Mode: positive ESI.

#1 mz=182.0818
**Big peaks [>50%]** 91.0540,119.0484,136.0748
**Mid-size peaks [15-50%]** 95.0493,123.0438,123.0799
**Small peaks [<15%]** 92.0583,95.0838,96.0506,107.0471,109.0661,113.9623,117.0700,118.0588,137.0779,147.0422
Likely Tyrosine, NC(Cc1ccc(O)cc1)C(=O)O (C9H11NO3, [M+H]+). Class: Carboxylic acids and derivatives. tR 0.3 min.
Fragment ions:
136.0748 C8H10NO+ tyrosine immonium
119.0484 C8H7O+
95.0493 C6H7O+ from *c1ccc(O)cc1
91.0540 C7H7+ benzyl/tropylium
Ranked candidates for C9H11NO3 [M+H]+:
Tyrosine, NC(Cc1ccc(O)cc1)C(=O)O: 0.87
none of these: 0.13

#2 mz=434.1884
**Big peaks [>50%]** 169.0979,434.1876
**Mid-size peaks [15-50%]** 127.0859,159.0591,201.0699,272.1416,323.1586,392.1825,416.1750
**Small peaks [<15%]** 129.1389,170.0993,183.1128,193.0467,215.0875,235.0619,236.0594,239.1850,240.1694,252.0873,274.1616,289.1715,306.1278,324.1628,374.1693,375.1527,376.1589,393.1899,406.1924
C17H32N5O4S2+; most likely C17H31N5O4S2 as [M+H]+. No structure assigned. This scan alone may not settle the call. tR 0.4 min.
Fragment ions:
434.1876 precursor
406.1924 C16H32N5O3S2+
272.1416 C12H22N3O2S+
252.0873 C13H18NS2+
240.1694 C12H22N3O2+
236.0594 C9H10N5OS+
193.0467 C6H13N2OS2+
183.1128 C9H15N2O2+
159.0591 C6H11N2OS+
129.1389 C7H17N2+
127.0859 C6H11N2O+

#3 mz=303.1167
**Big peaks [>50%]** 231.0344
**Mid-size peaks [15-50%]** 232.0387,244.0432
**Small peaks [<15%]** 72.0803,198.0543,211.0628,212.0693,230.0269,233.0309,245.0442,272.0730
Mass differences fit C3H9N to 244.0432. Low-mass fragments fit 72.0803 C4H10N+. Ranked ion formulas (unconfirmed): C16H19N2O2S+ (55% of fragment height). tR 3.4 min.

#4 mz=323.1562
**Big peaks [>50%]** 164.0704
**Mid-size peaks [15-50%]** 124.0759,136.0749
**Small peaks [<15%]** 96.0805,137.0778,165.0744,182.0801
Low-mass fragments fit 124.0759 C7H10NO+, 96.0805 C6H10N+. Ranked ion formulas (unconfirmed): C11H23N4O7+ (66% of fragment height). tR 3.7 min.

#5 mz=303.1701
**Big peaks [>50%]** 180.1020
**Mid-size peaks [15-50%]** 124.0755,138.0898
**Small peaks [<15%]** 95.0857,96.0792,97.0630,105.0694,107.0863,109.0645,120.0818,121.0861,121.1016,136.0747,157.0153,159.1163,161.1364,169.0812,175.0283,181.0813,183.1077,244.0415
C17H23N2O3+; most likely C17H22N2O3 as [M+H]+. No structure assigned. tR 4.0 min.
Fragment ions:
180.1020 C10H14NO2+
159.1163 C12H15+
136.0747 C8H10NO+
124.0755 C7H10NO+
109.0645 C7H9O+
105.0694 C8H9+
95.0857 C7H11+

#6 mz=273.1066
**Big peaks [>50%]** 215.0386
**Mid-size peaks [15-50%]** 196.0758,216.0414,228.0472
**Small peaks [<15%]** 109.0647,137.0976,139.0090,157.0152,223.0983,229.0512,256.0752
Best ion formula, uncertain: C15H17N2OS+. Class: Benzothiazines. tR 4.2 min.
Fragment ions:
228.0472 C13H10NOS+
215.0386 C12H9NOS+•
196.0758 C13H10NO+
109.0647 C7H9O+

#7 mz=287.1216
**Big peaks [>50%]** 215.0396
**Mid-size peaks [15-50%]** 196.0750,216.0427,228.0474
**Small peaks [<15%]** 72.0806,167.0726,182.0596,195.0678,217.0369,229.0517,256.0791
Tentatively 10-[3-(methylamino)propyl]phenothiazin-3-ol, CNCCCN1c2ccccc2Sc2cc(O)ccc21 or a related isomer (C16H18N2OS, [M+H]+). Class: Benzothiazines. tR 4.2 min.
Fragment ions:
256.0791 C15H14NOS+
228.0474 C13H10NOS+
215.0396 C12H9NOS+•
196.0750 C13H10NO+
182.0596 C12H8NO+
72.0806 C4H10N+
Ranked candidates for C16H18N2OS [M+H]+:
10-[3-(methylamino)propyl]phenothiazin-3-ol, CNCCCN1c2ccccc2Sc2cc(O)ccc21: 0.18
none of these: 0.82

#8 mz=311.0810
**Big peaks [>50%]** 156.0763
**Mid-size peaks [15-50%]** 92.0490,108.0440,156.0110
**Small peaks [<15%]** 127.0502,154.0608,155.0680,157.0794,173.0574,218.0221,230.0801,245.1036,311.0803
Likely Sulfadimethoxine, COc1cc(NS(=O)(=O)c2ccc(N)cc2)nc(OC)n1 (C12H14N4O4S, [M+H]+). Class: Benzene and substituted derivatives. tR 4.4 min.
Fragment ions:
311.0803 precursor
245.1036 C12H13N4O2+
218.0221 C6H8N3O4S+ from *S(=O)(=O)Nc1cc(OC)nc(OC)n1
156.0763 C6H10N3O2+ from *Nc1cc(OC)nc(OC)n1
156.0110 C6H6NO2S+ from *S(=O)(=O)c1ccc(N)cc1
154.0608 C6H8N3O2+ from *Nc1cc(OC)nc(OC)n1
127.0502 C5H7N2O2+
108.0440 C6H6NO+
92.0490 C6H6N+ from *c1ccc(N)cc1
Ranked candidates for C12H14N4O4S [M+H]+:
Sulfadimethoxine, COc1cc(NS(=O)(=O)c2ccc(N)cc2)nc(OC)n1: 0.79
sulphamoprine, COc1cc(OC)nc(NS(=O)(=O)c2ccc(N)cc2)n1: 0.09
Sulfadoxine, COc1ncnc(NS(=O)(=O)c2ccc(N)cc2)c1OC: 0.05
none of these: 0.07

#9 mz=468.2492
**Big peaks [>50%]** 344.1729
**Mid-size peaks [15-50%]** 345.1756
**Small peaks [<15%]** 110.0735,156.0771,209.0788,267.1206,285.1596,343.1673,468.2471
Best ion formula, uncertain: C26H34N3O5+. Possibly formed in the source. tR 4.4 min.
Fragment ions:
468.2471 precursor
344.1729 C19H24N2O4+•
285.1596 C17H21N2O2+
156.0771 C6H10N3O2+

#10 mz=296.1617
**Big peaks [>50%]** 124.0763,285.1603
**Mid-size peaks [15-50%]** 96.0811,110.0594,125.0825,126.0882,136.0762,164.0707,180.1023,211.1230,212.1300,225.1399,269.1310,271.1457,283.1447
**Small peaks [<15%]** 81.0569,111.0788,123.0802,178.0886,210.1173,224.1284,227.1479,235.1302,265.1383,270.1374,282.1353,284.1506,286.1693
Low-mass fragments fit 96.0811 C6H10N+. tR 4.7 min.

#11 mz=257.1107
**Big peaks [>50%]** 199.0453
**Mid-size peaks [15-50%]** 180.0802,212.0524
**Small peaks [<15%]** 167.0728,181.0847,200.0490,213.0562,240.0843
[M+H]+ of C15H16N2S; best candidate, uncertain: Dinorpromazine, NCCCN1c2ccccc2Sc2ccccc21. Class: Benzothiazines. tR 4.7 min.
Fragment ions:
240.0843 C15H14NS+
212.0524 C13H10NS+
199.0453 C12H9NS+•
180.0802 C13H10N+
Ranked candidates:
Dinorpromazine, NCCCN1c2ccccc2Sc2ccccc21 as [M+H]+: 0.62
10-prop-2-enylphenothiazine, C=CCN1c2ccccc2Sc2ccccc21 as [M+NH4]+: 0.04
none of these: 0.34

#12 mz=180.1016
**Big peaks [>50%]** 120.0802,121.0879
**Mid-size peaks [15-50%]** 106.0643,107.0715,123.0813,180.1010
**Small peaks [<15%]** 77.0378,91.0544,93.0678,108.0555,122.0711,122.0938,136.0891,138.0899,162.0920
Best ion formula, uncertain: C10H14NO2+. This spectrum alone may not be enough to confirm it. tR 4.8 min.
Fragment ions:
180.1010 precursor
162.0920 C10H12NO+
120.0802 C8H10N+
106.0643 C7H8N+
91.0544 C7H7+
77.0378 C6H5+

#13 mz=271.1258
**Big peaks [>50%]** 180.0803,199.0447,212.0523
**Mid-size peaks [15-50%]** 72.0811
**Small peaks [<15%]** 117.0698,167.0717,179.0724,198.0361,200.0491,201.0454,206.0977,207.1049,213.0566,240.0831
[M+H]+ of C16H18N2S; best candidate, uncertain: N-Desmethylpromazine, CNCCCN1c2ccccc2Sc2ccccc21. Class: Benzothiazines. tR 4.9 min.
Fragment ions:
240.0831 C15H14NS+
212.0523 C13H10NS+
199.0447 C12H9NS+•
198.0361 C12H8NS+
180.0803 C13H10N+
117.0698 C9H9+
72.0811 C4H10N+
Ranked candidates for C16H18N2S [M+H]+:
N-Desmethylpromazine, CNCCCN1c2ccccc2Sc2ccccc21: 0.60
none of these: 0.40

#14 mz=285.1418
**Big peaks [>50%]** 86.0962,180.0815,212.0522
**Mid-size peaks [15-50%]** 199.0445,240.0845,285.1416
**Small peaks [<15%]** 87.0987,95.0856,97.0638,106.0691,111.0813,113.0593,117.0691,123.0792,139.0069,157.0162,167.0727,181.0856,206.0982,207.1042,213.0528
[M+H]+ of C17H20N2S; best candidate, uncertain: promazine, CN(C)CCCN1c2ccccc2Sc2ccccc21. Class: Benzothiazines. tR 4.9 min.
Fragment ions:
285.1416 precursor
240.0845 C15H14NS+
212.0522 C13H10NS+
199.0445 C12H9NS+•
180.0815 C13H10N+
117.0691 C9H9+
106.0691 C4H12NS+
95.0856 C7H11+
86.0962 C5H12N+
Ranked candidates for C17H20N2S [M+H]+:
promazine, CN(C)CCCN1c2ccccc2Sc2ccccc21: 0.59
none of these: 0.41

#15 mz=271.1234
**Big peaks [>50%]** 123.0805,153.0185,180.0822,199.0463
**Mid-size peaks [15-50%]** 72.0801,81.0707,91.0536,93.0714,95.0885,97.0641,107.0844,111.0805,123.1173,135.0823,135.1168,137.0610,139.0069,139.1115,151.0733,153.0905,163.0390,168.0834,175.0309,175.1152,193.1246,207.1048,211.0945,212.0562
Low-mass fragments fit 91.0536 C7H7+, 72.0801 C4H10N+. Commonly read as 91.0536 (benzyl or tropylium), though other structures fit. tR 4.9 min.

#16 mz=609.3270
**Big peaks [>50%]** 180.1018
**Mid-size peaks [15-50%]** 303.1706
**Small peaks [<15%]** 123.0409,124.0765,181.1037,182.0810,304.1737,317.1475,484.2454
C33H45N4O7+; most likely C33H44N4O7 as [M+H]+. No structure assigned. Class: Tetrapyrroles and derivatives. tR 5.0 min.
Fragment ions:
303.1706 C17H23N2O3+
182.0810 C9H12NO3+
180.1018 C10H14NO2+
Ranked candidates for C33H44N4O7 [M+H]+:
CCC1=C(C)C(Cc2[nH]c(Cc3[nH]c(CC4NC(=O)C(C)=C4CCO)c(C)c3CCC(=O)O)c(CCC(=O)O)c2C)NC1=O: 0.30
CC=C1C(=O)NC(Cc2[nH]c(Cc3[nH]c(=CC4NC(=O)C(C)C4CC)c(=CO)c3CCC(=O)O)c(CCC(=O)O)c2C)C1C: 0.04
CCC1C(=O)NC(Cc2[nH]c(Cc3[nH]c(C=C4NC(=O)C(C)C4CC)c(C)c3CCC(=O)O)c(CCC(=O)O)c2C)C1=CO: 0.04
none of these: 0.62

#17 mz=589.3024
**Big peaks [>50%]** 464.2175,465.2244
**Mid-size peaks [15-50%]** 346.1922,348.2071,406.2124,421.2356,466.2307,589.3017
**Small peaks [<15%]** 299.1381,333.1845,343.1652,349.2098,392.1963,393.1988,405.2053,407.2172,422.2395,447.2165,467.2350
C33H41N4O6+; most likely C33H40N4O6 as [M+H]+. No structure assigned. Class: Tetrapyrroles and derivatives. tR 5.2 min.
Fragment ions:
589.3017 precursor
465.2244 C26H31N3O5+•
464.2175 C26H30N3O5+
447.2165 C28H31O5+
421.2356 C27H33O4+
406.2124 C24H28N3O3+
405.2053 C26H29O4+
392.1963 C23H26N3O3+
348.2071 C22H26N3O+
346.1922 C24H26O2+•
343.1652 C19H23N2O4+
333.1845 C23H25O2+
299.1381 C17H19N2O3+
Ranked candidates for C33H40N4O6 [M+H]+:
CC=C1C(=CC2=NC(=Cc3[nH]c(CC4NC(=O)C(CC)=C4C)c(C)c3CCC(=O)O)C(CCC(=O)O)=C2C)NC(=O)C1C (in silico): 0.13
none of these: 0.87

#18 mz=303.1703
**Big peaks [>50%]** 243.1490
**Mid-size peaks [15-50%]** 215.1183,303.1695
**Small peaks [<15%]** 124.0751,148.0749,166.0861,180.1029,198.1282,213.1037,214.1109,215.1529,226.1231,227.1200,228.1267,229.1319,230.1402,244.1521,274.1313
Tentatively CCC1=C(C)C(=O)NC1=Cc1[nH]c(C)c(CCC(=O)O)c1C or a related isomer (C17H22N2O3, [M+H]+). Class: Tetrapyrroles and derivatives. tR 5.3 min.
Fragment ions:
303.1695 precursor
243.1490 C15H19N2O+
230.1402 C14H18N2O+•
226.1231 C15H16NO+
215.1529 C14H19N2+
215.1183 C13H15N2O+
198.1282 C14H16N+
166.0861 C9H12NO2+
148.0749 C9H10NO+
124.0751 C7H10NO+
Ranked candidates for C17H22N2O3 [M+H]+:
CCC1=C(C)C(=O)NC1=Cc1[nH]c(C)c(CCC(=O)O)c1C: 0.20
CCC1=C(CC)C(=Cc2[nH]cc(CCC(=O)O)c2C)NC1=O: 0.04
CCC1=C(C)C(=O)NC1=Cc1cc(C)c(CCCC(=O)O)[nH]1: 0.03
none of these: 0.73

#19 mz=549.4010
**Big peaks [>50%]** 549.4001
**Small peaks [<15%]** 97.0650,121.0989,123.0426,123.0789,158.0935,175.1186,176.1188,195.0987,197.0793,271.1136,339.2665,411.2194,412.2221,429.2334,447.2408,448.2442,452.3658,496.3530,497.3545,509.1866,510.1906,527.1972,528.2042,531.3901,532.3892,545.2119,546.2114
The ion is C30H53N4O5+. tR 5.3 min.

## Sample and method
Study organism: Homo sapiens
Instrument: maXis
Preparation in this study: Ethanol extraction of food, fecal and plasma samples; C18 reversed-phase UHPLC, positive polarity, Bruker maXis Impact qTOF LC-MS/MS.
This injection: method: C18 RP-UHPLC, positive polarity, Bruker maXis Impact; extract: ethanol
Data set: CIAO C18-LC-MS/MS Positive Polarity
